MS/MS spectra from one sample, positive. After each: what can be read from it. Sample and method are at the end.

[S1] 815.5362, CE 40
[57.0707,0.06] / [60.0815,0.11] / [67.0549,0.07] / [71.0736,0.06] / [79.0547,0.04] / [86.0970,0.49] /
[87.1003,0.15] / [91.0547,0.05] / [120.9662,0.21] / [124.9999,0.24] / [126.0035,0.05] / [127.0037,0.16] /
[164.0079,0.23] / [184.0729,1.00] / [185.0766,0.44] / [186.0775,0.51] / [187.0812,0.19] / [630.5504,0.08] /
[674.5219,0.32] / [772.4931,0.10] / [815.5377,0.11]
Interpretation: The ion is C45H78NNaO8P+. Class: Glycerophospholipids. The selected precursor is its M+1 isotope peak. Confidence 0.90. Eluted at 9.0 min.

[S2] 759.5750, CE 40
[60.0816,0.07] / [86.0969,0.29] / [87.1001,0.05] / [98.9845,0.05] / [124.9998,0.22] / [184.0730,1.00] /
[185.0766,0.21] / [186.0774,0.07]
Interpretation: Likely the lipid PC 34:2 (C42H80NO8P, [M+H]+). The selected precursor is its M+1 isotope peak. Confidence 0.84. The spectrum may be mixed. Eluted at 9.0 min.

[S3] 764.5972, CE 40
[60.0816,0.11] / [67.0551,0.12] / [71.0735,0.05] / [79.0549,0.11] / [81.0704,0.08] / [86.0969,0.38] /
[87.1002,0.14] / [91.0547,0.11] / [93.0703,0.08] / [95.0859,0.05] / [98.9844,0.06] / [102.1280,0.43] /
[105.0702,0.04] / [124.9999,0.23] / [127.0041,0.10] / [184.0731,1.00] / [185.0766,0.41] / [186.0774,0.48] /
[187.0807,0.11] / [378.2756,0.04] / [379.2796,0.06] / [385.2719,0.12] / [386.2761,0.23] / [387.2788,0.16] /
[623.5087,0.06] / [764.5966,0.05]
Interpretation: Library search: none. No formula scored well. Small ions: 102.1280 C6H16N+, 93.0703 C7H9+, 91.0547 C7H7+, 86.0969 C5H12N+, 81.0704 C6H9+, 79.0549 C6H7+, 67.0551 C5H7+, 60.0816 C3H10N+. The spectrum may be mixed. Eluted at 9.0 min.

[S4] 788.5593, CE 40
[60.0816,0.07] <C3H10N+> / [86.0969,0.30] <C5H12N+> / [87.1001,0.06] / [98.9845,0.05] / [124.9998,0.22] / [184.0730,1.00] /
[185.0765,0.24] / [186.0773,0.09]
Interpretation: Ion formula probably C44H80NNaO7P+. Class: Glycerophospholipids. Confidence 0.89. The spectrum may be mixed. Eluted at 9.0 min.

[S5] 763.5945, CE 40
[60.0816,0.07] <C3H10N+> / [67.0550,0.06] <C5H7+> / [71.0736,0.05] / [79.0548,0.04] <C6H7+> / [86.0970,0.35] <C5H12N+> / [87.1002,0.10] /
[91.0547,0.05] <C7H7+> / [98.9845,0.05] <H4O4P+> / [124.9998,0.24] <C2H6O4P+> / [127.0041,0.05] / [184.0731,1.00] <C5H15NO4P+> / [185.0766,0.34] /
[186.0773,0.29] / [385.2728,0.10] / [386.2763,0.13]
Interpretation: Ion formula probably C41H84N2O8P+. Confidence 0.68. Eluted at 9.0 min.

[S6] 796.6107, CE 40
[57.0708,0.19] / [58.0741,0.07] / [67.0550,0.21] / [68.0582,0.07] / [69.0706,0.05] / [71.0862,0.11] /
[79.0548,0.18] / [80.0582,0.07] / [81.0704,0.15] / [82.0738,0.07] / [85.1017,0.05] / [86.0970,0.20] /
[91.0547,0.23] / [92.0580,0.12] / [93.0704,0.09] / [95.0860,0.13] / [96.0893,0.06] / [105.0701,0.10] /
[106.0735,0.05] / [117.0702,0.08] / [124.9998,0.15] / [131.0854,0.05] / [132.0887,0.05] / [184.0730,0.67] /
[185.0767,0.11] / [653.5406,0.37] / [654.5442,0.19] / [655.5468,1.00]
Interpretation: A weak lead: PC O-38:5, C46H84NO7P, [M+H]+. The selected precursor is its M+2 isotope peak. Confidence 0.65. The spectrum may be mixed. Eluted at 9.0 min.

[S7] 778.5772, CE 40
[55.0551,0.44] <C4H7+> / [57.0345,0.06] <C3H5O+> / [57.0708,0.24] <C4H9+> / [67.0550,0.17] <C5H7+> / [69.0706,0.63] <C5H9+> / [71.0862,0.10] <C5H11+> /
[74.0970,0.06] <C4H12N+> / [79.0549,0.08] <C6H7+> / [81.0704,0.21] <C6H9+> / [83.0861,0.41] <C6H11+> / [85.1019,0.07] <C6H13+> / [86.0968,0.05] <C5H12N+> /
[91.0549,0.06] <C7H7+> / [93.0704,0.10] <C7H9+> / [95.0861,0.16] <C7H11+> / [97.1016,0.39] <C7H13+> / [105.0703,0.04] <C8H9+> / [109.1014,0.09] <C8H13+> /
[111.1171,0.16] <C8H15+> / [116.1435,0.25] <C7H18N+> / [119.0859,0.06] <C9H11+> / [123.1170,0.05] <C9H15+> / [125.1327,0.05] <C9H17+> / [184.0735,0.19] <C5H15NO4P+> /
[226.8959,0.04] / [307.3001,0.06] <C21H39O+> / [356.2948,0.05] <C24H38NO+> / [637.5553,1.00]
Interpretation: The ion is C45H81NO7P+. Class: Glycerophospholipids. This scan alone may not settle the call. Confidence 0.92. Eluted at 9.1 min.

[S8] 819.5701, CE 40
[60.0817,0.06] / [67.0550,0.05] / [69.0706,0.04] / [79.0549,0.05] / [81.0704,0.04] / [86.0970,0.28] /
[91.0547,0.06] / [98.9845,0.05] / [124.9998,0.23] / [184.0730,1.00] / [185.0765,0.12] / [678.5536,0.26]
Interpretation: The ion is C47H81NO8P+. Class: Glycerophospholipids. The selected precursor is its M+1 isotope peak. Confidence 0.93. The spectrum may be mixed. Eluted at 9.1 min.

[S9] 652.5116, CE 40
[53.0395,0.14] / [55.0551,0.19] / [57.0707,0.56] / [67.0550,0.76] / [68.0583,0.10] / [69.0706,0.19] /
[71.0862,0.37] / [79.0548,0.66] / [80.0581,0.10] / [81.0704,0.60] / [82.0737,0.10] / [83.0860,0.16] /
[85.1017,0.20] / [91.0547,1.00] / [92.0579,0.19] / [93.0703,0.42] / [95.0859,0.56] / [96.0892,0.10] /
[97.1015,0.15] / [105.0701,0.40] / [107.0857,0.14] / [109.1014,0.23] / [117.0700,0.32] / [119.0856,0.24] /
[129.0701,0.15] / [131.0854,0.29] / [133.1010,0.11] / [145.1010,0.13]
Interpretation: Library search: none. Tentative formulas, best first: C38H70NO7+ 0.36. Small ions: 145.1010 C11H13+, 133.1010 C10H13+, 131.0854 C10H11+, 129.0701 C10H9+, 119.0856 C9H11+, 117.0700 C9H9+, 109.1014 C8H13+, 107.0857 C8H11+, 105.0701 C8H9+, 97.1015 C7H13+, 95.0859 C7H11+, 93.0703 C7H9+, 91.0547 C7H7+, 85.1017 C6H13+, 83.0860 C6H11+, 81.0704 C6H9+, 79.0548 C6H7+, 71.0862 C5H11+, 69.0706 C5H9+, 67.0550 C5H7+, 57.0707 C4H9+, 55.0551 C4H7+, 53.0395 C4H5+. Possible markers: 91.0547 (benzyl or tropylium). The spectrum may be mixed. Eluted at 9.1 min.

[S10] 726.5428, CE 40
[55.0551,0.11] <C4H7+> / [57.0343,0.05] <C3H5O+> / [67.0550,0.26] <C5H7+> / [69.0706,0.12] <C5H9+> / [79.0548,0.09] <C6H7+> / [81.0704,0.26] <C6H9+> /
[83.0861,0.06] <C6H11+> / [91.0546,0.07] <C7H7+> / [93.0702,0.09] <C7H9+> / [95.0859,0.20] <C7H11+> / [105.0702,0.04] <C8H9+> / [109.1014,0.07] <C8H13+> /
[292.2990,0.06] / [337.2727,1.00] / [390.2757,0.28] <C24H38O4+•> / [585.5212,0.04]
Interpretation: The ion is C41H77NO7P+. Class: Glycerophospholipids. Confidence 1.00. Eluted at 9.1 min.

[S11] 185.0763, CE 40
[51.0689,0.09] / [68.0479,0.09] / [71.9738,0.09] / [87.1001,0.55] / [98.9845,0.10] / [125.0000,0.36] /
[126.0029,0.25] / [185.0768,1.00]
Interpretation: The ion is C5H15NO4P+. The selected precursor is its M+1 isotope peak. Eluted at 9.1 min.

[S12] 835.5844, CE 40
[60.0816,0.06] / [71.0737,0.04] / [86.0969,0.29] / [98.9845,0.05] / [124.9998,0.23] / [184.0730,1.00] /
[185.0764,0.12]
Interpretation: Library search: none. No formula scored well. Small ions: 86.0969 C5H12N+, 60.0816 C3H10N+. Eluted at 9.1 min.

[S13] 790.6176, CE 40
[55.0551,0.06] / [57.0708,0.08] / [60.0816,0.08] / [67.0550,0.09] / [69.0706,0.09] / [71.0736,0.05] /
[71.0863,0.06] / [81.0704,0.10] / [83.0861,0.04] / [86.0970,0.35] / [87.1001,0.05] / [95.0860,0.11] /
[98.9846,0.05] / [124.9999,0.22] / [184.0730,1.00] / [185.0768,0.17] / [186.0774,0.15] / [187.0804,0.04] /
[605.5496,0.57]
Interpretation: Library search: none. No formula scored well. Small ions: 95.0860 C7H11+, 86.0970 C5H12N+, 81.0704 C6H9+, 71.0863 C5H11+, 69.0706 C5H9+, 67.0550 C5H7+, 60.0816 C3H10N+, 57.0708 C4H9+, 55.0551 C4H7+. The spectrum may be mixed. Eluted at 9.1 min.

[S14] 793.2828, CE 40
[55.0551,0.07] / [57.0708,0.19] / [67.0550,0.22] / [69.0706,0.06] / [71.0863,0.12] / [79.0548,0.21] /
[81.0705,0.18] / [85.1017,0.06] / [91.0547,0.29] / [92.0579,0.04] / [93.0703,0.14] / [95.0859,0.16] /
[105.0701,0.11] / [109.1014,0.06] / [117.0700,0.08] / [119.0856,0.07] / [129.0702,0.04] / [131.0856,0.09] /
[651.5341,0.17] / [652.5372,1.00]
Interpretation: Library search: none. No formula scored well. Small ions: 131.0856 C10H11+, 119.0856 C9H11+, 117.0700 C9H9+, 109.1014 C8H13+, 105.0701 C8H9+, 95.0859 C7H11+, 93.0703 C7H9+, 91.0547 C7H7+, 85.1017 C6H13+, 81.0705 C6H9+, 79.0548 C6H7+, 71.0863 C5H11+, 69.0706 C5H9+, 67.0550 C5H7+, 57.0708 C4H9+, 55.0551 C4H7+. Possible markers: 91.0547 (benzyl or tropylium). The spectrum may be mixed. Eluted at 9.1 min.

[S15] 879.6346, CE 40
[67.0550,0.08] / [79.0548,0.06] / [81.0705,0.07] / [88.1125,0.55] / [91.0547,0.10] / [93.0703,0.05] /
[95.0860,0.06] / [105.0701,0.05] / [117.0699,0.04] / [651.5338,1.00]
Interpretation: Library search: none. No formula scored well. Small ions: 95.0860 C7H11+, 91.0547 C7H7+, 88.1125 C5H14N+, 81.0705 C6H9+, 79.0548 C6H7+, 67.0550 C5H7+. The spectrum may be mixed. Eluted at 9.2 min.

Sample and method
Source: Mus musculus
Mass spectrometer: Thermo Q Exactive Plus Orbitrap
Method: positive ion mode, reversed phase C18
Genotype: Fgf21 floxed control (wild type)
Material: heart
Time: 2 weeks post-surgery
Treatment: transverse aortic constriction
Sample: surgery: TAC
Project: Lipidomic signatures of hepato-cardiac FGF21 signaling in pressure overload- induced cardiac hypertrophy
